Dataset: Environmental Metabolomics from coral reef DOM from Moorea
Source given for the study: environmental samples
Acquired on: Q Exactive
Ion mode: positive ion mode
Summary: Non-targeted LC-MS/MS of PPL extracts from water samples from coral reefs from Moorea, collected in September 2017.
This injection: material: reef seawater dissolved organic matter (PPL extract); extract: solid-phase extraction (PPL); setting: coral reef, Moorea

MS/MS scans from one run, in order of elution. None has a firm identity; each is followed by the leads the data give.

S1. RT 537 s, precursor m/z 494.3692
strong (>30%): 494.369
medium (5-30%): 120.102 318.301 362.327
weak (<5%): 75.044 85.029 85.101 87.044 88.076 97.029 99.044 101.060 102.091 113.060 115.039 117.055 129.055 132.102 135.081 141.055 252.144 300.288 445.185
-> Tentative formulas, best first: C25H52NO8+ (97% of fragment height). Under C25H52NO8+: assigned ions: 362.327 C20H44NO4+, 318.301 C18H40NO3+, 117.055 C5H9O3+, 115.039 C5H7O3+, 113.060 C6H9O2+, 101.060 C5H9O2+, 99.044 C5H7O2+, 97.029 C5H5O2+, 87.044 C4H7O2+, 85.029 C4H5O2+, 75.044 C3H7O2+. Mass differences fit C5H8O4 to 362.327.

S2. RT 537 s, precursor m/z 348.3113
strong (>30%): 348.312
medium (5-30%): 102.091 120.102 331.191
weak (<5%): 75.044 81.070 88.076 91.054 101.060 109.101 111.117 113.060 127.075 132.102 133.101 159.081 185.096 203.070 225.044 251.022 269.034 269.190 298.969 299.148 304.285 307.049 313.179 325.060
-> C19H42NO4+; most likely C19H42NO4 as [M]+. No structure assigned.

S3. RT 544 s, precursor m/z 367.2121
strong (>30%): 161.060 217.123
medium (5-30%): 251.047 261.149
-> C20H31O6+; most likely C20H30O6 as [M+H]+. No structure assigned.
Peak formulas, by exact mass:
  261.149 C16H21O3+
  217.123 C14H17O2+
  161.060 C10H9O2+

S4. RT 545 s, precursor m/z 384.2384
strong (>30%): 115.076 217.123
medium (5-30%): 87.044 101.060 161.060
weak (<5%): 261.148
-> Tentative composition C20H34NO6+. This ion alone may not settle the call.
Peak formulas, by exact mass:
  161.060 C10H9O2+
  115.076 C6H11O2+
  101.060 C5H9O2+
  87.044 C4H7O2+

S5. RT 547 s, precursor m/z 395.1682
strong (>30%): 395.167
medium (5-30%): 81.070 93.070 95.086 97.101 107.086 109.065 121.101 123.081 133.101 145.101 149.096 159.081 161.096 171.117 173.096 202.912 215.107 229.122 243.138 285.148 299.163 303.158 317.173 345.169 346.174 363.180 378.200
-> Tentative composition C18H28NaO8+. A better scan would help confirm this.
Peak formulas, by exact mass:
  395.167 C18H28NaO8+ precursor
  317.173 C17H26NaO4+ (loss of CH2O4)
  303.158 C16H24NaO4+ (loss of C2H4O4)
  299.163 C17H24NaO3+ (loss of CH4O5)
  243.138 C16H19O2+
  229.122 C15H17O2+
  215.107 C14H15O2+
  173.096 C12H13O+
  171.117 C13H15+
  161.096 C11H13O+
  159.081 C11H11O+
  149.096 C10H13O+
  145.101 C11H13+
  133.101 C10H13+
  123.081 C8H11O+
  121.101 C9H13+
  109.065 C7H9O+
  107.086 C8H11+
  97.101 C7H13+
  95.086 C7H11+
  93.070 C7H9+
  81.070 C6H9+

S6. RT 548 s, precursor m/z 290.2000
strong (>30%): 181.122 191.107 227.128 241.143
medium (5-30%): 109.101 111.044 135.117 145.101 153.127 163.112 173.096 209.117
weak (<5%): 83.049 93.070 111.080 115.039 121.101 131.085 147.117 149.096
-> Small ions: 153.127 C10H17O+, 109.101 C8H13+.

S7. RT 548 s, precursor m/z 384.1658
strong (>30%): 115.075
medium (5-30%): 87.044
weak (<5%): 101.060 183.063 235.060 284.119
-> Tentative formulas, best first: C18H26NO8+ (69% of fragment height). Top candidate: [M+NH4]+ of C18H22O8. Under C18H26NO8+: main product ions: 115.075 C6H11O2+, 87.044 C4H7O2+.

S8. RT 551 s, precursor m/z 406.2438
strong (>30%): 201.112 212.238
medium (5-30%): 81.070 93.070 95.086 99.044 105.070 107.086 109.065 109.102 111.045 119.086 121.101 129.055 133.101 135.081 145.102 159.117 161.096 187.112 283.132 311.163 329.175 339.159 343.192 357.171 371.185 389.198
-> Ion formula C19H36NO8+; adduct and structure open. A better scan would help confirm this.
Peak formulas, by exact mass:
  212.238 C14H30N+
  201.112 C10H17O4+
  187.112 C13H15O+
  161.096 C11H13O+
  159.117 C12H15+
  145.102 C11H13+
  135.081 C9H11O+
  133.101 C10H13+
  129.055 C6H9O3+
  121.101 C9H13+
  119.086 C9H11+
  111.045 C6H7O2+
  109.102 C8H13+
  109.065 C7H9O+
  107.086 C8H11+
  105.070 C8H9+
  99.044 C5H7O2+
  95.086 C7H11+
  93.070 C7H9+
  81.070 C6H9+

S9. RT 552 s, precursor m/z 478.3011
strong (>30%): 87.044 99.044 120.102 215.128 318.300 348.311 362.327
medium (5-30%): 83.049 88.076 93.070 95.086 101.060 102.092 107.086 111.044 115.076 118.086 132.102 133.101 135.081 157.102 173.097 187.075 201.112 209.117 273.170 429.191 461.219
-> Tentative composition C23H44NO9+.
Peak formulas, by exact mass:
  362.327 C20H44NO4+
  348.311 C19H42NO4+
  318.300 C18H40NO3+
  273.170 C14H25O5+
  215.128 C11H19O4+
  209.117 C12H17O3+
  201.112 C10H17O4+
  187.075 C12H11O2+
  173.097 C12H13O+
  157.102 C12H13+
  135.081 C9H11O+
  133.101 C10H13+
  115.076 C6H11O2+
  111.044 C6H7O2+
  107.086 C8H11+
  101.060 C5H9O2+
  99.044 C5H7O2+
  95.086 C7H11+
  93.070 C7H9+
  87.044 C4H7O2+
  83.049 C5H7O+

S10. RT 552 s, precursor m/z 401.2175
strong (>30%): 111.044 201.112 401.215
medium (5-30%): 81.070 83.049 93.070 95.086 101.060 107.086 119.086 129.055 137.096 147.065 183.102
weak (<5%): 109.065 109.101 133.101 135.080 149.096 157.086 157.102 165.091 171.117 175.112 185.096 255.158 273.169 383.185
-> Possibly a dimer of the ion at 201.112. Tentative formulas, best first: C20H33O8+ (93% of fragment height). Under C20H33O8+: fragment formulas: 201.112 C10H17O4+, 185.096 C13H13O+, 183.102 C10H15O3+, 175.112 C12H15O+, 171.117 C13H15+, 165.091 C10H13O2+, 157.102 C12H13+, 157.086 C8H13O3+, 149.096 C10H13O+, 147.065 C6H11O4+, 137.096 C9H13O+, 135.080 C9H11O+, 133.101 C10H13+, 129.055 C6H9O3+, 119.086 C9H11+, 111.044 C6H7O2+, 109.101 C8H13+, 109.065 C7H9O+, 107.086 C8H11+, 101.060 C5H9O2+, 95.086 C7H11+, 93.070 C7H9+, 83.049 C5H7O+, 81.070 C6H9+.

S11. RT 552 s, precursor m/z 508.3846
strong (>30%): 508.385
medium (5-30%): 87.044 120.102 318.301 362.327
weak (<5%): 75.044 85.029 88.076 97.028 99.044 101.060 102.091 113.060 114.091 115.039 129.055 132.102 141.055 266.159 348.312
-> Tentative formulas, best first: C26H54NO8+ (100% of fragment height). Under C26H54NO8+: fragment formulas: 362.327 C20H44NO4+, 318.301 C18H40NO3+, 101.060 C5H9O2+, 99.044 C5H7O2+, 97.028 C5H5O2+, 87.044 C4H7O2+, 85.029 C4H5O2+, 75.044 C3H7O2+. Mass differences fit C6H10O4 to 362.327.

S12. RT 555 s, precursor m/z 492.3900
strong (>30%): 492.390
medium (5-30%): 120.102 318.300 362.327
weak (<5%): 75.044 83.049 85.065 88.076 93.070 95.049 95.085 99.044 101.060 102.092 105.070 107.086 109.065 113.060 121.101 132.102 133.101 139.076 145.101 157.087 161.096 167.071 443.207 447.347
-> C26H54NO7+; most likely C26H54NO7 as [M]+. No structure assigned.
Peak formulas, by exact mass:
  492.390 C26H54NO7+ precursor
  362.327 C20H44NO4+
  318.300 C18H40NO3+
  167.071 C9H11O3+
  161.096 C11H13O+
  157.087 C8H13O3+
  145.101 C11H13+
  139.076 C8H11O2+
  133.101 C10H13+
  132.102 C6H14NO2+
  121.101 C9H13+
  120.102 C5H14NO2+
  113.060 C6H9O2+
  109.065 C7H9O+
  107.086 C8H11+
  105.070 C8H9+
  102.092 C5H12NO+
  101.060 C5H9O2+
  99.044 C5H7O2+
  95.049 C6H7O+
  93.070 C7H9+
  88.076 C4H10NO+
  85.065 C5H9O+
  83.049 C5H7O+
  75.044 C3H7O2+

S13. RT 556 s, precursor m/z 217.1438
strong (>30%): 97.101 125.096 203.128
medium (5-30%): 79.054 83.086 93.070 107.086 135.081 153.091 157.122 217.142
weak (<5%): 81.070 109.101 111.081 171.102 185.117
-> [M+H]+ of C11H20O4, probably Dimethyl azelate, COC(=O)CCCCCCCC(=O)OC. Class: Fatty Acyls.
Possible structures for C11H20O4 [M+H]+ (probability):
  Dimethyl azelate, COC(=O)CCCCCCCC(=O)OC 71%
  10-Methoxy-10-oxodecanoic acid, COC(=O)CCCCCCCCC(=O)O 4%
  none of these 25%
Peak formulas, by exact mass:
  217.142 C11H21O4+ precursor
  203.128 C10H19O4+ (loss of CH2)
  171.102 C9H15O3+ (loss of C2H6O)
  157.122 C9H17O2+ from *CCCCCCCC(=O)OC
  153.091 C9H13O2+ (loss of C2H8O2)
  135.081 C9H11O+ (loss of C2H10O3)
  125.096 C8H13O+ (loss of C3H8O3)
  107.086 C8H11+
  97.101 C7H13+
  93.070 C7H9+
  83.086 C6H11+
  81.070 C6H9+
  79.054 C6H7+

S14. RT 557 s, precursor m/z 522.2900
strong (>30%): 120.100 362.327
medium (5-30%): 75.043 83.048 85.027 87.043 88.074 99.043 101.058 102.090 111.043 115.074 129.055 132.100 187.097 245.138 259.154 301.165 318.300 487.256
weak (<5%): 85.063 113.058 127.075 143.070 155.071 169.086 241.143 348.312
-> Tentative composition C24H44NO11+. A better scan would help confirm this.

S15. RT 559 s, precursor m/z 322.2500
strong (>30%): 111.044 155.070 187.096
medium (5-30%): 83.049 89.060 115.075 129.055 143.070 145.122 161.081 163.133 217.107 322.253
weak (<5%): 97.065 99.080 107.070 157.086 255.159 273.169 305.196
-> Small ions: 145.122 C8H17O2+, 115.075 C6H11O2+, 111.044 C6H7O2+, 89.060 C4H9O2+, 83.049 C5H7O+.

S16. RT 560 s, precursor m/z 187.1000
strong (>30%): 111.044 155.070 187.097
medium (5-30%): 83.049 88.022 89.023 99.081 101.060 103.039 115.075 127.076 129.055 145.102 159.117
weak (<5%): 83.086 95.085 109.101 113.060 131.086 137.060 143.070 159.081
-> Small ions: 145.102 C11H13+.

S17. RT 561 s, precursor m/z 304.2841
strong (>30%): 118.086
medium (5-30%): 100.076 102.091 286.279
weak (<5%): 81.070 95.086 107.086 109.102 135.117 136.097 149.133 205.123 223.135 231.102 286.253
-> Tentative formulas, best first: C17H38NO3+ (71% of fragment height). Small ions: 118.086 C5H12NO2+, 102.091 C5H12NO+, 100.076 C5H10NO+.

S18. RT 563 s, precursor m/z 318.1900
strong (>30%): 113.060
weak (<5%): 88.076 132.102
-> Tentative composition C15H28NO6+. A better scan would help confirm this.
Peak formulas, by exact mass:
  113.060 C6H9O2+
  88.076 C4H10NO+

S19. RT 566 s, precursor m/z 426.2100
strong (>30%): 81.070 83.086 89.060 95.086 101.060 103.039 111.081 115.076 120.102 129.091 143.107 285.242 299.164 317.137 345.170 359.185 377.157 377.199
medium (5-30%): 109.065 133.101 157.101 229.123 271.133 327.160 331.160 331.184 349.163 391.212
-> Small ions: 157.101 C12H13+, 143.107 C8H15O2+, 133.101 C10H13+, 129.091 C7H13O2+, 120.102 C5H14NO2+, 115.076 C6H11O2+, 111.081 C7H11O+, 109.065 C7H9O+, 103.039 C4H7O3+, 101.060 C5H9O2+, 95.086 C7H11+, 89.060 C4H9O2+, 83.086 C6H11+, 81.070 C6H9+.
